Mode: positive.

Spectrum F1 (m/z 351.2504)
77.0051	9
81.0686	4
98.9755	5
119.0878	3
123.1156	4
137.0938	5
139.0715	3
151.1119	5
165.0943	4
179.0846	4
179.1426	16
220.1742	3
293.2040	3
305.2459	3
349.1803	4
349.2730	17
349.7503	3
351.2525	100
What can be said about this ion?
Losses from the precursor: CH2O2 to 305.2459. Small ions: 151.1119 C10H15O+. No confident formula. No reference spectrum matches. tR 6.5 min.

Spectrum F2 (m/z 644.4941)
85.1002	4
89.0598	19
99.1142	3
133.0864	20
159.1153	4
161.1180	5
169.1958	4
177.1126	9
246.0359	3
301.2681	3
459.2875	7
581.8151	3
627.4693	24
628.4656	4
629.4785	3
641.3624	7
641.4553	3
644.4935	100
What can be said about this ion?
[M+NH4]+ of C32H66O11; probably CCCCCCCCCCCCOCCOCCOCCOCCOCCOCCOCCOCCOCCOCCO or a near isomer. Likely class: Organooxygen compounds. tR 6.6 min.
Ranked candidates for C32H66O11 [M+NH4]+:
CCCCCCCCCCCCOCCOCCOCCOCCOCCOCCOCCOCCOCCOCCO: 0.71
other: 0.29
Annotated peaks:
m/z 644.4935 C32H70NO11+ precursor
m/z 628.4656 C31H66NO11+ (loss of CH4)
m/z 627.4693 C32H67O11+ (loss of NH3)
m/z 177.1126 C8H17O4+
m/z 169.1958 C12H25+
m/z 133.0864 C6H13O3+
m/z 89.0598 C4H9O2+
m/z 85.1002 C6H13+

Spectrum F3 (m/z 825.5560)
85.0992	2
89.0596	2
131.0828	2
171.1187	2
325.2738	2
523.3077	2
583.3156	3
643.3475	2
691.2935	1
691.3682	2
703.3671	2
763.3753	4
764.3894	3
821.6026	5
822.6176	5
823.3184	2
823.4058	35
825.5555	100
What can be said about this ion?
Ion formula probably C40H82NaO15+. This ion alone may not settle the call. tR 6.5 min.

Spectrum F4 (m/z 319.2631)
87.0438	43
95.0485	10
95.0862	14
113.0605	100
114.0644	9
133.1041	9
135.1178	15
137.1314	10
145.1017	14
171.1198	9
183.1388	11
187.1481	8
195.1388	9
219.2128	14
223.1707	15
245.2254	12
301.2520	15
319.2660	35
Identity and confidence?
Ion formula C21H35O2+; adduct and structure open. This scan alone may not settle the call. tR 6.6 min.
Ranked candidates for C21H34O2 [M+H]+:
3alpha-hydroxy-5alpha-pregnan-20-one, CC(=O)C1CCC2C3CCC4CC(O)CCC4(C)C3CCC12C: 0.22
CC(=O)OC1CCC2C3CCC4CCCCC4(C)C3CCC12C: 0.06
5alpha-pregnan-20beta-ol-3-one, CC(O)C1CCC2C3CCC4CC(=O)CCC4(C)C3CCC12C: 0.05
other: 0.67
Annotated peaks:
m/z 319.2660 C21H35O2+ precursor
m/z 301.2520 C21H33O+ (loss of H2O)
m/z 245.2254 C18H29+ (loss of C3H6O2)
m/z 187.1481 C14H19+ (loss of C7H16O2)
m/z 183.1388 C11H19O2+ (loss of C10H16)
m/z 145.1017 C11H13+ (loss of C10H22O2)
m/z 137.1314 C10H17+ (loss of C11H18O2)
m/z 113.0605 C6H9O2+
m/z 95.0862 C7H11+
m/z 95.0485 C6H7O+
m/z 87.0438 C4H7O2+

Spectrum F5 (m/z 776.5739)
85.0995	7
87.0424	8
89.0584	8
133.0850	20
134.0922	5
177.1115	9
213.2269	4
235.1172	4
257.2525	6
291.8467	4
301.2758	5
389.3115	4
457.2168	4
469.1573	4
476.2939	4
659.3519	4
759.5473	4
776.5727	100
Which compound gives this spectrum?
Ion formula probably C38H82NO14+. tR 6.6 min.

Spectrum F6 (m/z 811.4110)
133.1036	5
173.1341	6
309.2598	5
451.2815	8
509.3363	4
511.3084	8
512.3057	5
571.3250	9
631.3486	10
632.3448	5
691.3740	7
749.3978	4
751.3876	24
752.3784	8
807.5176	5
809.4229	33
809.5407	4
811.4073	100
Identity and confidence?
Ion formula probably C39H64NaO16+. This scan alone may not settle the call. tR 6.5 min.

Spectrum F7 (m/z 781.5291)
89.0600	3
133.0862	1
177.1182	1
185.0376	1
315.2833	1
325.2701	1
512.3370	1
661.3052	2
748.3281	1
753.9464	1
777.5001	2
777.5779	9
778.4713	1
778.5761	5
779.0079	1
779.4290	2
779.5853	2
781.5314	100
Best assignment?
Ion formula probably C38H78NaO14+. This ion alone may not settle the call. tR 6.5 min.

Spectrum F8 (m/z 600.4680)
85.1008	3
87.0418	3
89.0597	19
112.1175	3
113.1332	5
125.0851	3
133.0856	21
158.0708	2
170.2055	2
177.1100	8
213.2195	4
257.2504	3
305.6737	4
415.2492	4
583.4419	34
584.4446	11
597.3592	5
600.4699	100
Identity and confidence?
[M+NH4]+ of C30H62O10; a weak lead is Polidocanol, CCCCCCCCCCCCOCCOCCOCCOCCOCCOCCOCCOCCOCCO or something close to it. Likely class: Organooxygen compounds. tR 6.6 min.
Ranked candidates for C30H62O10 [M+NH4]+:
Polidocanol, CCCCCCCCCCCCOCCOCCOCCOCCOCCOCCOCCOCCOCCO: 0.58
other: 0.42
Annotated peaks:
m/z 600.4699 C30H66NO10+ precursor
m/z 583.4419 C30H63O10+ (loss of NH3)
m/z 213.2195 C14H29O+
m/z 133.0856 C6H13O3+
m/z 113.1332 C8H17+
m/z 89.0597 C4H9O2+
m/z 85.1008 C6H13+

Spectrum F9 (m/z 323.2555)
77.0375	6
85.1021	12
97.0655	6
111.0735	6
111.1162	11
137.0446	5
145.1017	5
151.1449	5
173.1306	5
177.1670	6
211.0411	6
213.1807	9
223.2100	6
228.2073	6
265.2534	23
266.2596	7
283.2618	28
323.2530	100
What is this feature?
Ion formula probably C18H36NaO3+. tR 6.5 min.
Ranked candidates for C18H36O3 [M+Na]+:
10(S)-Hydroxyoctadecanoic acid, CCCCCCCCC(O)CCCCCCCCC(=O)O: 0.25
2-hydroxyoctadecanoate, CCCCCCCCCCCCCCCCC(O)C(=O)O: 0.09
other: 0.66
Annotated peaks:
m/z 323.2530 C18H36NaO3+ precursor
m/z 283.2618 C18H35O2+ (loss of HNaO)
m/z 265.2534 C18H33O+ (loss of H3NaO2)
m/z 111.1162 C8H15+
m/z 97.0655 C6H9O+
m/z 77.0375 C6H5+

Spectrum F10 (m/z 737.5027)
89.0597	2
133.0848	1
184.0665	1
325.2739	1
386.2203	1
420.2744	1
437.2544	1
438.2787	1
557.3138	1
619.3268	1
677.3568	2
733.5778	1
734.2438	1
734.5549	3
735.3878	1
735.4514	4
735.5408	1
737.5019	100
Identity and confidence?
Ion formula probably C36H74NaO13+. This ion alone may not settle the call. tR 6.6 min.

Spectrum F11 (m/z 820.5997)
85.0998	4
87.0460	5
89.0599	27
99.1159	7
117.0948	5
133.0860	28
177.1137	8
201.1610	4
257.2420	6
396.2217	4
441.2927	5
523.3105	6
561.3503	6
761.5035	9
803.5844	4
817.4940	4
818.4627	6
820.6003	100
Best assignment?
Ion formula probably C40H86NO15+. tR 6.5 min.
Annotated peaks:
m/z 820.6003 C40H86NO15+ precursor
m/z 561.3503 C25H53O13+
m/z 396.2217 C17H34NO9+
m/z 177.1137 C11H15NO+•
m/z 133.0860 C6H13O3+
m/z 99.1159 C7H15+
m/z 89.0599 C4H9O2+

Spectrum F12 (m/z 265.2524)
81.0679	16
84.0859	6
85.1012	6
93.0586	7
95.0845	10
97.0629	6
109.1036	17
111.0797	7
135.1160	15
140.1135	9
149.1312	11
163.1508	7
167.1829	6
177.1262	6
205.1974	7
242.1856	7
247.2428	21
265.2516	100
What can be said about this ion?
Ion formula C18H33O+; adduct and structure open. tR 6.5 min.

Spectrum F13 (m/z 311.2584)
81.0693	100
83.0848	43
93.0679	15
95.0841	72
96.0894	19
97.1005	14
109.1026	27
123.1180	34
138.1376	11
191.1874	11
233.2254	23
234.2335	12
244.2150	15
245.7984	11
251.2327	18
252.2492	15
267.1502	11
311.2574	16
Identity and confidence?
Ion formula C19H35O3+; adduct and structure open. This scan alone may not settle the call. tR 6.5 min.

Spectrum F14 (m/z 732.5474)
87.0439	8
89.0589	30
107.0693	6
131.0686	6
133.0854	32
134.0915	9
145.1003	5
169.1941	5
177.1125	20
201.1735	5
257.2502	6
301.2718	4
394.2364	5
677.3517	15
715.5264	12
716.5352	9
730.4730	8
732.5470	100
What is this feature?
Ion C36H78NO13+, likely [M+NH4]+ of C36H74O13; structure open. Likely class: Organooxygen compounds. tR 6.6 min.
Ranked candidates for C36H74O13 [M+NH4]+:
CCCCCCCCCCCCOCCOCCOCCOCCOCCOCCOCCOCCOCCOCCOCCOCCO: 0.48
other: 0.52
Annotated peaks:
m/z 732.5470 C36H78NO13+ precursor
m/z 301.2718 C18H37O3+
m/z 177.1125 C8H17O4+
m/z 169.1941 C12H25+
m/z 145.1003 C11H13+
m/z 133.0854 C6H13O3+
m/z 107.0693 C4H11O3+
m/z 89.0589 C4H9O2+
m/z 87.0439 C4H7O2+

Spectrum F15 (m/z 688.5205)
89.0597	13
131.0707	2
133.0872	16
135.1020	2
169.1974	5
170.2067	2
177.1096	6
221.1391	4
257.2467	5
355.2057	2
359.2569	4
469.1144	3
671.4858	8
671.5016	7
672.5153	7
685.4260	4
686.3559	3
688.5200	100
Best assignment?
Ion C34H74NO12+, likely [M+NH4]+ of C34H70O12; structure open. tR 6.6 min.

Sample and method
Sample origin: Homo sapiens
Mass spectrometer: maXis
Study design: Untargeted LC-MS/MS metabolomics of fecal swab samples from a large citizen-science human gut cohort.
Run details: extract: 90% ethanol, resuspended in 50% methanol; material: feces; clinical group: healthy
Study: AmericanGut3K dataset
Keywords: Fecal
Repository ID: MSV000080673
